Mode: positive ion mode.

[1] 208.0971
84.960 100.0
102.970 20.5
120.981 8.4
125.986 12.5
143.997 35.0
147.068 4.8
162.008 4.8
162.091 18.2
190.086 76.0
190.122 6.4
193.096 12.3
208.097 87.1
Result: Ion formula probably C11H14NO3+. The call may need more than this one scan. Observed at 1.8 min.

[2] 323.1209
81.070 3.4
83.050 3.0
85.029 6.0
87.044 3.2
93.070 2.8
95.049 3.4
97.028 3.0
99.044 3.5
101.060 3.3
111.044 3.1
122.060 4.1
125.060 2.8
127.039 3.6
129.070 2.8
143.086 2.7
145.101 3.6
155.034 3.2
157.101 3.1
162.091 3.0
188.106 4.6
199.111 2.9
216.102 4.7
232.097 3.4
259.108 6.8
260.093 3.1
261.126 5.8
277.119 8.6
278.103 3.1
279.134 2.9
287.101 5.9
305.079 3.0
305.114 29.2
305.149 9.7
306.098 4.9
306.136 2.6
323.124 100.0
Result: Ion formula probably C15H19N2O6+. Observed at 1.8 min.
Peak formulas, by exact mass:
81.070: C6H9+
83.050: C5H7O+
85.029: C4H5O2+
87.044: C4H7O2+
93.070: C7H9+
95.049: C6H7O+
97.028: C5H5O2+
99.044: C5H7O2+
101.060: C5H9O2+
111.044: C6H7O2+
122.060: C7H8NO+
125.060: C7H9O2+
127.039: C6H7O3+
129.070: C10H9+
143.086: C11H11+
155.034: C7H7O4+
157.101: C12H13+
162.091: C10H12NO+
188.106: C12H14NO+
199.111: C14H15O+
216.102: C13H14NO2+
232.097: C13H14NO3+ loss of C2H5NO3
259.108: C14H15N2O3+ loss of CH2O2 + H2O
260.093: C14H14NO4+ loss of CH5NO2
277.119: C14H17N2O4+ loss of CH2O2
278.103: C14H16NO5+ loss of CH3NO
279.134: C14H19N2O4+ loss of CO2
305.114: C15H17N2O5+ loss of H2O
306.098: C15H16NO6+ loss of NH3
323.124: C15H19N2O6+ precursor

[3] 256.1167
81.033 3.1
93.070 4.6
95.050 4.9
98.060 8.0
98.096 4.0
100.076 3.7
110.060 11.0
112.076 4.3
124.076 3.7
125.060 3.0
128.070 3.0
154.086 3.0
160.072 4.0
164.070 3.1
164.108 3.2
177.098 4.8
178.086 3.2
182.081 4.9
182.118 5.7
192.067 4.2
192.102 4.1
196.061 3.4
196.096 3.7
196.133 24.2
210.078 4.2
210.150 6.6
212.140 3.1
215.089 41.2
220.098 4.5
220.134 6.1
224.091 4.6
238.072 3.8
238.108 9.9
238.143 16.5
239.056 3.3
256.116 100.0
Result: Mass differences fit CH4O to 224.091. Small ions: 154.086 C8H12NO2+, 125.060 C7H9O2+, 124.076 C7H10NO+, 112.076 C6H10NO+, 110.060 C6H8NO+, 100.076 C5H10NO+, 98.096 C6H12N+, 98.060 C5H8NO+, 95.050 C6H7O+, 93.070 C7H9+. Formula: undetermined. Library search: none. Observed at 1.8 min.

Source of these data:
Source given for the study: environmental samples
Instrument: Q Exactive
Method: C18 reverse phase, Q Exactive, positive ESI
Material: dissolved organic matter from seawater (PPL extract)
Extract: solid phase extraction (PPL), methanol
Data set: Lab ETNP 2017 and 2018
